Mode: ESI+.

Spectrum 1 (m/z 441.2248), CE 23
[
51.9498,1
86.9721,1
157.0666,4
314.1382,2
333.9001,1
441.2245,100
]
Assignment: Tentative composition C24H34NaO6+. A better scan would help confirm this. Retention 5.5 min.

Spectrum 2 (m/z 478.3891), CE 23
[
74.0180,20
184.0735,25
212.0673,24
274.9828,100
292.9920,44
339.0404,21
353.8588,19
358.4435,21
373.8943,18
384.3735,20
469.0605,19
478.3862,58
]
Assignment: Tentative composition C29H52NO4+. A better scan would help confirm this. Some main peaks are unassigned, so the spectrum may be mixed. The spectrum may be mixed. Retention 5.5 min.

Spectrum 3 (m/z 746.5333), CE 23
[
184.0732,100 C5H15NO4P+
563.4299,5 C34H59O6+
687.4198,10
728.5214,11 C40H75NO8P+ (loss of H2O)
746.5330,33 precursor
]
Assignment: Ion C40H77NO9P+, likely [M+H]+ of C40H76NO9P; structure open. Class: Glycerophospholipids. Estimated probability 0.71. Retention 5.5 min.

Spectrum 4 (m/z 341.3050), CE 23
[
57.0699,3 C4H9+
71.0856,4 C5H11+
81.0699,2 C6H9+
83.0854,1 C6H11+
85.1011,2 C6H13+
95.0855,2 C7H11+
97.1010,2 C7H13+
99.0802,1 C6H11O+
109.1011,2 C8H13+
127.1120,1 C8H15O+
137.1325,1 C10H17+
173.0962,2
220.2610,1
222.8783,1
267.2682,1 C18H35O+ (loss of C3H6O2)
285.2783,3 C18H37O2+ (loss of C3H4O)
339.1549,1
341.3051,100 precursor
]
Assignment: Probably MG 18:0, C21H42O4, as [M+H-H2O]+. Estimated probability 0.79. Retention 5.5 min.

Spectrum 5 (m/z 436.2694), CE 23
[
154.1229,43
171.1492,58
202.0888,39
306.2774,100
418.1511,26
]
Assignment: Tentative composition C24H38NO6+. A better scan would help confirm this. Retention 5.6 min.

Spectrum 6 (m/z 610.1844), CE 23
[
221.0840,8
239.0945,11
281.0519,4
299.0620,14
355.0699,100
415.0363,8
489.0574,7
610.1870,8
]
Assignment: Reads as siloxane background ion. Estimated probability 0.95. Retention 5.6 min.

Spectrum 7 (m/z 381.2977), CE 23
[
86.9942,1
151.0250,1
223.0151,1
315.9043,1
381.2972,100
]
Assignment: Tentative composition C21H42NaO4+. This ion alone may not settle the call. Retention 5.6 min.

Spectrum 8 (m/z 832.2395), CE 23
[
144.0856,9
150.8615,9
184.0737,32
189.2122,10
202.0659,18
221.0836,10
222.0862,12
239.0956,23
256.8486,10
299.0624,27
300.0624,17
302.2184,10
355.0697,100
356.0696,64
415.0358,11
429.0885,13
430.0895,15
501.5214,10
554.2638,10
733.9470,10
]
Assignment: Reads as siloxane background ion. Estimated probability 0.95. Retention 5.6 min.

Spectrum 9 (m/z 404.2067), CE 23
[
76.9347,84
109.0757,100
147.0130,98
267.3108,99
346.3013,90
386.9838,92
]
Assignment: Tentative composition C22H30NO6+. A better scan would help confirm this. Some main peaks are unassigned, so the spectrum may be mixed. Retention 5.6 min.

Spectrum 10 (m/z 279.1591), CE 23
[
57.0700,10 C4H9+
70.0007,9
71.0856,11 C5H11+
97.9349,9
113.8843,7
145.1630,8
149.0161,13
149.0232,100 C8H5O3+
167.0341,28 C8H7O4+
264.9984,17
]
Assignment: Ion C16H23O4+, likely [M+H]+ of C16H22O4; structure open. Class: Benzene and substituted derivatives. Estimated probability 0.88. Retention 5.6 min.
Structure candidates for C16H22O4 [M+H]+, most likely first: 26% Diisobutyl phthalate, CC(C)COC(=O)c1ccccc1C(=O)OCC(C)C; 7% Octyl hydrogen phthalate, CCCCCCCCOC(=O)c1ccccc1C(=O)O; 5% MEHP, CCCCC(CC)COC(=O)c1ccccc1C(=O)O; 4% Dibutyl phthalate, CCCCOC(=O)c1ccccc1C(=O)OCCCC; 58% not listed

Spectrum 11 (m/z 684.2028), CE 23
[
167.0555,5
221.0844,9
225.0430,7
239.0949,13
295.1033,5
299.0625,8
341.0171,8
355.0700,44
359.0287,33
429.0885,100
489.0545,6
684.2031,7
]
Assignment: Reads as siloxane background ion. Estimated probability 0.95. Retention 5.6 min.

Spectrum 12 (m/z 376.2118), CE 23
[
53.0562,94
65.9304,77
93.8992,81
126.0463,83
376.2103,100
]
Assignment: Tentative composition C21H30NO5+. This ion alone may not settle the call. The spectrum may be mixed. Retention 5.6 min.

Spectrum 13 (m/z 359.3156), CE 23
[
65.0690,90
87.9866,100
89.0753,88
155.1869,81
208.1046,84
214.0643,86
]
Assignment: The ion is C21H43O4+. This ion alone may not settle the call. Some main peaks are unassigned, so the spectrum may be mixed. Retention 5.6 min.

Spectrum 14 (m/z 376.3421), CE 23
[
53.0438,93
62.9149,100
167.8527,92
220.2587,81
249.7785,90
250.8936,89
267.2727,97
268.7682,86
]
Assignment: Tentative composition C21H46NO4+. This ion alone may not settle the call. Some main peaks are unassigned, so the spectrum may be mixed. Retention 5.6 min.

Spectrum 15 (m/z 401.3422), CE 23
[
65.9407,10
321.0713,10
383.3310,25 C27H43O+ (loss of H2O)
401.3425,100 precursor
]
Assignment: Tentative composition C27H45O2+. A better scan would help confirm this. Estimated probability 0.90. Retention 5.6 min.
Structure candidates, most likely first: 11% cholesta-5,7-dien-3beta,25-diol, CC(CCCC(C)(C)O)C1CCC2C3=CC=C4CC(O)CCC4(C)C3CCC21C as [M+H]+; 7% Cholesta-5,7-diene-1,3-diol, CC(C)CCCC(C)C1CCC2C3=CC=C4CC(O)CC(O)C4(C)C3CCC21C as [M+H]+; 6% Colestolone, CC(C)CCCC(C)C1CC(=O)C2=C3CCC4CC(O)CCC4(C)C3CCC21C as [M+H]+; 4% cholestan-6-oxo-3,5-diol (LMST01010126), CC(C)CCCC(C)C1CCC2C3CC(=O)C4(O)CC(O)CCC4(C)C3CCC12C as [M+H-H2O]+; 72% not listed

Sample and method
Source: Homo sapiens
Instrument: Thermo Orbitrap Exploris 240
Time: 72 hours post infection
Material: cultured fibroblast cells
Strain: HFF-hTERT fibroblasts
Treatment: mock infection
Sample: sample source: Primary human fibroblast cells (HFF); infection status: Uninfected
Data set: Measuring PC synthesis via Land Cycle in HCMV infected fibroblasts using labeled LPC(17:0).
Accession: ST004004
